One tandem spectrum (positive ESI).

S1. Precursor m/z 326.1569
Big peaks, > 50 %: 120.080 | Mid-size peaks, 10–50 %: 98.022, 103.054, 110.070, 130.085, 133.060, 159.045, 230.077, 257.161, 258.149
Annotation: Small ions: 120.080 C8H10N+, 103.054 C8H7+. Commonly read as 120.080 (phenylalanine immonium), though other structures fit. No confident formula. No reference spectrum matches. It comes off at 37 s.

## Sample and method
Organism: Mus musculus
Acquired on: impact
This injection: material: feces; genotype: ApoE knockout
Study: ApoE-Knockout Mice Hypoxia Antibiotics
